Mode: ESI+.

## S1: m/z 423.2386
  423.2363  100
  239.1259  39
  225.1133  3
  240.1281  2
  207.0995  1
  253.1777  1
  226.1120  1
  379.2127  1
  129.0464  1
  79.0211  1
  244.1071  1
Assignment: [M+Na]+ of C21H36O7; best candidate, uncertain: Bonactin, CCC(O)CC1CCC(C(C)C(=O)OC(C)CC2CCC(C(C)C(=O)O)O2)O1. Likely class: Carboxylic acids and derivatives. RT = 3.2 min.
Candidates for C21H36O7 [M+Na]+, with the chance of each: Bonactin, CCC(O)CC1CCC(C(C)C(=O)OC(C)CC2CCC(C(C)C(=O)O)O2)O1, p=59%; homononactyl nonactate, CCC(CC1CCC(C(C)C(=O)O)O1)OC(=O)C(C)C1CCC(CC(C)O)O1, p=12%; Feigrisolide C, CCC(O)CC1CCC(O)C(C)C(=O)OC(C)CC2CCC(O2)C(C)C(=O)O1, p=5%; COC(=O)C(C)C1CCC(CC(C)OC(=O)C(C)C2CCC(CC(C)O)O2)O1 (in silico), p=3%; none of these, p=21%
Assigned peaks: 423.2363: C21H36NaO7+ precursor; 225.1133: C12H17O4+

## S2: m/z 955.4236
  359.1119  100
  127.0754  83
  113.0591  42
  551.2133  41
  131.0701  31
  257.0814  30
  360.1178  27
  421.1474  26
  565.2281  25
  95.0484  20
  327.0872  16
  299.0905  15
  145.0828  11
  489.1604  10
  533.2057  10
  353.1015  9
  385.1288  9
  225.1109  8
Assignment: Tentatively Deoliosyl-3C-mycarosyl-mithramycin, COC(C(=O)C(O)C(C)O)C1Cc2cc3cc(OC4CC(OC5CC(O)C(O)C(C)O5)C(O)C(C)O4)c(C)c(O)c3c(O)c2C(=O)C1OC1CC(OC2CC(C)(O)C(O)C(C)O2)C(O)C(C)O1 or a related isomer (C46H66O21, [M+H]+). RT = 2.8 min.
Candidates for C46H66O21 [M+H]+, with the chance of each: 3A-deolivosyl-mithramycin, COC(C(=O)C(O)C(C)O)C1Cc2cc3cc(OC4CC(O)C(O)C(C)O4)c(C)c(O)c3c(O)c2C(=O)C1OC1CC(OC2CC(OC3CC(C)(O)C(O)C(C)O3)C(O)C(C)O2)C(O)C(C)O1, p=30%; Deoliosyl-3C-mycarosyl-mithramycin, COC(C(=O)C(O)C(C)O)C1Cc2cc3cc(OC4CC(OC5CC(O)C(O)C(C)O5)C(O)C(C)O4)c(C)c(O)c3c(O)c2C(=O)C1OC1CC(OC2CC(C)(O)C(O)C(C)O2)C(O)C(C)O1, p=27%; COC(C(=O)C(O)C(C)O)C1Cc2cc3cc(OC4CC(O)C(O)C(C)O4)c(C)c(O)c3c(O)c2C(=O)C1OC1CC(OC2CC(O)C(OC3CC(C)(O)C(O)C(C)O3)C(C)O2)C(O)C(C)O1, p=12%; none of these, p=31%
Assigned peaks: 385.1288: C21H21O7+; 359.1119: C19H19O7+; 353.1015: C20H17O6+; 327.0872: C18H15O6+; 299.0905: C17H15O5+; 257.0814: C15H13O4+; 225.1109: C12H17O4+; 131.0701: C6H11O3+; 127.0754: C7H11O2+; 113.0591: C6H9O2+; 95.0484: C6H7O+

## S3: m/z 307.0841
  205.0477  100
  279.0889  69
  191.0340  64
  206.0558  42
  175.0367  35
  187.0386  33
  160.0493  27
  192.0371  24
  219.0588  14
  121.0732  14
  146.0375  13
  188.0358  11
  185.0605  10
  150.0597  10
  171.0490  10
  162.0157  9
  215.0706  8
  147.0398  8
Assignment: Likely formula C15H14O7 ([M+H]+, ion C15H15O7+). Likely class: Coumarins and derivatives. This scan alone may not settle the call. RT = 2.1 min.
Candidates for C15H14O7 [M+H]+, with the chance of each: Hydramicromelin D, COc1cc2oc(=O)ccc2cc1C1OC(=O)C(C)(O)C1O, p=40%; none of these, p=60%
Assigned peaks: 279.0889: C14H15O6+ (loss of CO); 215.0706: C13H11O3+ (loss of C2H4O4); 205.0477: C11H9O4+; 191.0340: C10H7O4+; 187.0386: C11H7O3+; 185.0605: C12H9O2+

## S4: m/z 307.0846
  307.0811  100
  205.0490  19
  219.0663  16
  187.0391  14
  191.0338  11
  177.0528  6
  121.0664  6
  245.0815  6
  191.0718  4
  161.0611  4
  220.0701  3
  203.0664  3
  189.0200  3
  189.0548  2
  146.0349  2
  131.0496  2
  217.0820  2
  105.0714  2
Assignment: Likely formula C15H14O7 ([M+H]+, ion C15H15O7+). Likely class: Coumarins and derivatives. RT = 2.2 min.
Candidates for C15H14O7 [M+H]+, with the chance of each: Hydramicromelin D, COc1cc2oc(=O)ccc2cc1C1OC(=O)C(C)(O)C1O, p=49%; none of these, p=51%
Assigned peaks: 307.0811: C15H15O7+ precursor; 245.0815: C14H13O4+ (loss of CH2O3); 219.0663: C12H11O4+ (loss of C3H4O3); 205.0490: C11H9O4+; 191.0718: C11H11O3+; 191.0338: C10H7O4+; 189.0548: C11H9O3+; 187.0391: C11H7O3+; 177.0528: C10H9O3+; 161.0611: C10H9O2+; 131.0496: C9H7O+; 121.0664: C8H9O+; 105.0714: C8H9+

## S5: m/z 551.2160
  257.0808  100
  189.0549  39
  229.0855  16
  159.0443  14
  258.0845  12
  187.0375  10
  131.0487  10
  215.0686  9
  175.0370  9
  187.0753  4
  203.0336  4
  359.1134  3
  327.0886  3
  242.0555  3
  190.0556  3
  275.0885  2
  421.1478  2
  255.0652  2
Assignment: Tentative composition C27H35O12+. RT = 2.7 min.
Assigned peaks: 257.0808: C15H13O4+; 229.0855: C14H13O3+; 215.0686: C13H11O3+; 189.0549: C11H9O3+; 187.0753: C12H11O2+; 187.0375: C11H7O3+; 175.0370: C10H7O3+; 159.0443: C10H7O2+; 131.0487: C9H7O+

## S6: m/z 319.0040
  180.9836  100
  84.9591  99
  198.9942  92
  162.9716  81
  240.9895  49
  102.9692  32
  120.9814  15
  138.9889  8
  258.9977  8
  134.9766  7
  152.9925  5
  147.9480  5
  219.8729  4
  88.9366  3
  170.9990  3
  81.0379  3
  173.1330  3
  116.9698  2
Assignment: Likely inorganic or metal-containing ion. RT = 7.9 min

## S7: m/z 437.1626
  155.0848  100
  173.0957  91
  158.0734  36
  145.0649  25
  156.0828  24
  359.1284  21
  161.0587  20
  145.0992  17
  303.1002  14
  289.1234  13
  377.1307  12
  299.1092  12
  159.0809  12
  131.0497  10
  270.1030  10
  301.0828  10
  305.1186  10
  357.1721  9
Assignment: Likely formula C25H24O7 ([M+H]+, ion C25H25O7+). This scan alone may not settle the call. RT = 3.1 min.
Assigned peaks: 359.1284: C23H19O4+ (loss of C2H6O3); 305.1186: C20H17O3+; 303.1002: C20H15O3+; 301.0828: C20H13O3+; 289.1234: C20H17O2+; 173.0957: C12H13O+; 161.0587: C10H9O2+; 159.0809: C11H11O+; 155.0848: C12H11+; 145.0649: C10H9O+; 131.0497: C9H7O+

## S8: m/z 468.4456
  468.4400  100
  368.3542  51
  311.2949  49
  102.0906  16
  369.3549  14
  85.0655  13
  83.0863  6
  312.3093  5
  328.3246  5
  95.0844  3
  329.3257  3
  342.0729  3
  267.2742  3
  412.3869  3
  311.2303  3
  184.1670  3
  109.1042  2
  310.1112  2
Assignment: Tentatively CCCCCCCCCCCCCCCCCC(=O)OCCN1C(C)(C)CC(O)CC1(C)C or a related isomer (C29H57NO3, [M+H]+). RT = 4.4 min.
Candidates for C29H57NO3 [M+H]+, with the chance of each: CCCCCCCCCCCCCCCCCC(=O)OCCN1C(C)(C)CC(O)CC1(C)C, p=68%; none of these, p=32%
Assigned peaks: 468.4400: C29H58NO3+ precursor; 368.3542: C23H46NO2+; 328.3246: C20H42NO2+; 311.2949: C20H39O2+; 102.0906: C5H12NO+; 95.0844: C7H11+; 85.0655: C5H9O+; 83.0863: C6H11+

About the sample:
Mass spectrometer: Maxis II HD Bruker q-TOF
Run type: standard
Project: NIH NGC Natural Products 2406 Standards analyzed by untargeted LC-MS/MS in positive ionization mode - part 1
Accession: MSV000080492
